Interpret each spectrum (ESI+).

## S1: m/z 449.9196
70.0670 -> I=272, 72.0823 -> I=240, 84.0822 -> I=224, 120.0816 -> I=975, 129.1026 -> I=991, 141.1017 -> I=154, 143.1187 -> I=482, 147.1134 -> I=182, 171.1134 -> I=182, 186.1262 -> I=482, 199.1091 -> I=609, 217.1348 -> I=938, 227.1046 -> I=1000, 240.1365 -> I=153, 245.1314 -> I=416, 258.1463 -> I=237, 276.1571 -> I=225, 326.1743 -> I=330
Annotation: No confident formula. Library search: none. Eluted at 3.4 min.

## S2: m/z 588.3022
70.0670 -> I=206, 110.0729 -> I=280, 115.0881 -> I=123, 120.0820 -> I=231, 129.1037 -> I=353, 136.0757 -> I=210 <C8H10NO+>, 166.0869 -> I=200 <C9H12NO2+>, 169.1354 -> I=214, 173.1303 -> I=132, 197.1302 -> I=144 <C15H17+>, 217.1349 -> I=182, 226.1573 -> I=227 <C16H20N+>, 227.1059 -> I=110 <C15H15O2+>, 263.1411 -> I=1000 <C19H19O+>, 264.1438 -> I=160, 266.1644 -> I=126 <C17H20N3+>, 326.1757 -> I=178 <C20H24NO3+>, 379.6925 -> I=148
Annotation: [M+H]+ of C29H41N5O8; probably CC(C)C(NC(=O)C1CCCN1)C(=O)NC(CCC(=O)O)C(=O)N1CCCC1C(=O)NC(Cc1ccccc1)C(=O)O or a near isomer. This scan alone may not settle the call. Confidence 0.73. Eluted at 3.4 min.
Candidates for C29H41N5O8 [M+H]+, with the chance of each: CC(C)C(NC(=O)C1CCCN1)C(=O)NC(CCC(=O)O)C(=O)N1CCCC1C(=O)NC(Cc1ccccc1)C(=O)O 0.73 | other 0.27

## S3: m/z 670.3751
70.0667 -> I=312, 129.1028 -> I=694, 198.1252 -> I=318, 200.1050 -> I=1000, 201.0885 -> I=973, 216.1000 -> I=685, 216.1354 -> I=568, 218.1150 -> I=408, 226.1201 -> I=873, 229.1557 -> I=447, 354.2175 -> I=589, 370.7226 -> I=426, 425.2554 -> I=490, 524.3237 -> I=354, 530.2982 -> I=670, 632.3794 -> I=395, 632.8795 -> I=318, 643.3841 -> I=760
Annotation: No confident formula. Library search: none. Eluted at 3.3 min.

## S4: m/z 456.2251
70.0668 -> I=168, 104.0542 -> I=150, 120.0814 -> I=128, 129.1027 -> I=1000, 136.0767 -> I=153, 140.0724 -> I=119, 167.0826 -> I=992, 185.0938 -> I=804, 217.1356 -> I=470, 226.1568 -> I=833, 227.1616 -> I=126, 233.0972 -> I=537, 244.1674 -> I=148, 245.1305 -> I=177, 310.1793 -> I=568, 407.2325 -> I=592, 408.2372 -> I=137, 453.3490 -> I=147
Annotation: No confident formula. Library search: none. Eluted at 3.3 min.

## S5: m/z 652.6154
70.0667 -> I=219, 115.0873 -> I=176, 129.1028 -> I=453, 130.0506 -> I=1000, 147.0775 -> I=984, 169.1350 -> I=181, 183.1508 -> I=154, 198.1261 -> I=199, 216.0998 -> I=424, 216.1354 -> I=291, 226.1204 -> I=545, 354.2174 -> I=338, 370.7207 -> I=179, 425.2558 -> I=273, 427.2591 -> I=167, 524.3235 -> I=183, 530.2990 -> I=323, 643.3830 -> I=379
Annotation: Low-mass fragments fit 115.0873 C5H11N2O+. No confident formula. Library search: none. Eluted at 3.3 min.

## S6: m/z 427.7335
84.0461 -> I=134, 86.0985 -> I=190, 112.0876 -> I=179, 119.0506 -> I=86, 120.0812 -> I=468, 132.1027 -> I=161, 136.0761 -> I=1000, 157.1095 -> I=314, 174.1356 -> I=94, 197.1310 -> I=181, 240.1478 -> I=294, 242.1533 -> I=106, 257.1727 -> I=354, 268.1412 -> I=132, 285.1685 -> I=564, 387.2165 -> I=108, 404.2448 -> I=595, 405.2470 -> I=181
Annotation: Low-mass fragments fit 136.0761 C8H10NO+. Commonly read as 136.0761 (tyrosine immonium), though other structures fit. No confident formula. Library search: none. Eluted at 3.3 min.

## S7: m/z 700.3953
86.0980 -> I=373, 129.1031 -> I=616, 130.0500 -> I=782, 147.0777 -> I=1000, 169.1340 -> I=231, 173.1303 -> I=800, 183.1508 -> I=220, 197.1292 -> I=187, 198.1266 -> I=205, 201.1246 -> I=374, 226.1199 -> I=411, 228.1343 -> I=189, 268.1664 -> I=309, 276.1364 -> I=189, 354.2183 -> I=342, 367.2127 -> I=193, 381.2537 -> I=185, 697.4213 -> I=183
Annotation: Low-mass fragments fit 169.1340 C9H17N2O+, 130.0500 C5H8NO3+. No confident formula. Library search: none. Eluted at 3.4 min.

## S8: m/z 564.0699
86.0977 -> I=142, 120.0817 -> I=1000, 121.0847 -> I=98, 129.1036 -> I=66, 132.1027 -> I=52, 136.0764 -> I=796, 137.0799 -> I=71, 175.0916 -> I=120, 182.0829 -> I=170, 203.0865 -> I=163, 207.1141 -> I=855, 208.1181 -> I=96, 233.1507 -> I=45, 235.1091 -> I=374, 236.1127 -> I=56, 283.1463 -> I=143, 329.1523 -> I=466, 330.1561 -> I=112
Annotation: Low-mass fragments fit 136.0764 C8H10NO+, 132.1027 C6H14NO2+. Commonly read as 136.0764 (tyrosine immonium), though other structures fit. No confident formula. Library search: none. Eluted at 3.3 min.

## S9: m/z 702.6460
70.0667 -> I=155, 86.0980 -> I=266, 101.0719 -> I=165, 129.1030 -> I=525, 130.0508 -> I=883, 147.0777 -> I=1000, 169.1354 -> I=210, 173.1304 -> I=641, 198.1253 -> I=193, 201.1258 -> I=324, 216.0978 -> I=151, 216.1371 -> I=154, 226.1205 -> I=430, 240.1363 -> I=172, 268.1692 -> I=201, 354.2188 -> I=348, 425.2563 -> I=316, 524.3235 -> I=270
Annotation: No confident formula. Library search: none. Eluted at 3.4 min.

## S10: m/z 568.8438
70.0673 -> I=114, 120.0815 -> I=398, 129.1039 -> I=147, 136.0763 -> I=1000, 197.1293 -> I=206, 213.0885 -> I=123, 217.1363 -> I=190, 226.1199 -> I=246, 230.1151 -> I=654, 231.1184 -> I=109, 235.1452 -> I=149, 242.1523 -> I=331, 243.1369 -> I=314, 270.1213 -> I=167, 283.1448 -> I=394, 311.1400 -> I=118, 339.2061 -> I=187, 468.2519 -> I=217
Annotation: Low-mass fragments fit 136.0763 C8H10NO+. Commonly read as 136.0763 (tyrosine immonium), though other structures fit. No confident formula. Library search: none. Eluted at 3.4 min.

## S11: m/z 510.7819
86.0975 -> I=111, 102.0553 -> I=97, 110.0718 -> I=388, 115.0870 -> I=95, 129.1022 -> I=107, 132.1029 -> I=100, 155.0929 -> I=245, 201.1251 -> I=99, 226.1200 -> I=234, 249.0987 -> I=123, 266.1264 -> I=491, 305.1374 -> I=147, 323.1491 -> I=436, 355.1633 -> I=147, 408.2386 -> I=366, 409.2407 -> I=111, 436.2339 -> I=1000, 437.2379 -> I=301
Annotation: Low-mass fragments fit 115.0870 C5H11N2O+, 102.0553 C4H8NO2+. No confident formula. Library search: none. Eluted at 3.3 min.

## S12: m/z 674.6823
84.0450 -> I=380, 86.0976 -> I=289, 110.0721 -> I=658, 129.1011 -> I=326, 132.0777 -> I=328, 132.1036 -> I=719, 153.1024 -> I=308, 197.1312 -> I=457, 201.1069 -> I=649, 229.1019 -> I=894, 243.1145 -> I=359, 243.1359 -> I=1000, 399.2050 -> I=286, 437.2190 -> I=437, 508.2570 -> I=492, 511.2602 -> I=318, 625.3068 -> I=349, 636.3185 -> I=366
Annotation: Low-mass fragments fit 153.1024 C8H13N2O+, 84.0450 C4H6NO+. Commonly read as 84.0450 (glutamate or glutamine fragment), though other structures fit. No confident formula. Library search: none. Eluted at 3.3 min.

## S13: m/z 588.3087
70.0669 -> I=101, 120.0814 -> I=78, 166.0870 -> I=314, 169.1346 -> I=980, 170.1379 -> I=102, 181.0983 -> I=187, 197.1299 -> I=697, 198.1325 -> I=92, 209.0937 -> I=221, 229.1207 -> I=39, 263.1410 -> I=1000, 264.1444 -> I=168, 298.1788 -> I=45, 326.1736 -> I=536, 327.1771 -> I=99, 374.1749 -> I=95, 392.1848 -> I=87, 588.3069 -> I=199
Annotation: [M+H]+ of C29H41N5O8; probably CC(C)C(NC(=O)C1CCCN1)C(=O)NC(CCC(=O)O)C(=O)N1CCCC1C(=O)NC(Cc1ccccc1)C(=O)O or a near isomer. Eluted at 3.3 min.

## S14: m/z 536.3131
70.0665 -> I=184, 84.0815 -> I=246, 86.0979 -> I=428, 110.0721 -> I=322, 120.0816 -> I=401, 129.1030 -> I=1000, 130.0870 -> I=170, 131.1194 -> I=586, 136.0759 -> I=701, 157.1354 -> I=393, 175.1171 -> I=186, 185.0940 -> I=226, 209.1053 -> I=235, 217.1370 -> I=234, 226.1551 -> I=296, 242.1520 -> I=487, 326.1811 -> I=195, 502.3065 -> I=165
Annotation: Low-mass fragments fit 136.0759 C8H10NO+, 130.0870 C6H12NO2+, 84.0815 C5H10N+. Commonly read as 136.0759 (tyrosine immonium), 84.0815 (lysine or pipecolate immonium), though other structures fit. No confident formula. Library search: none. Eluted at 3.3 min.

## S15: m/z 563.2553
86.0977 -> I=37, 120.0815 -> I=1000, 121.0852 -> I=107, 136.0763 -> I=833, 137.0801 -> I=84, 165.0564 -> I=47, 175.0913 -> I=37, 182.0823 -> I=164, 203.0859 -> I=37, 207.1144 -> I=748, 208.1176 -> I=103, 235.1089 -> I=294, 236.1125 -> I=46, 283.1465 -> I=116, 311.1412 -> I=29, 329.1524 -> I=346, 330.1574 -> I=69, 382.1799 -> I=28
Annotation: Low-mass fragments fit 136.0763 C8H10NO+. Commonly read as 136.0763 (tyrosine immonium), though other structures fit. No confident formula. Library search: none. Eluted at 3.3 min.

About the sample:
Organism or sample type: Mus musculus
Mass spectrometer: impact
Preparation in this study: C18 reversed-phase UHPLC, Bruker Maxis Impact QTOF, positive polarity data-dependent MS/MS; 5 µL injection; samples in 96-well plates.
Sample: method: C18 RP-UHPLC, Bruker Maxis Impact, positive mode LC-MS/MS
Keywords: GNPS, Metabolomics, mus musculus
Repository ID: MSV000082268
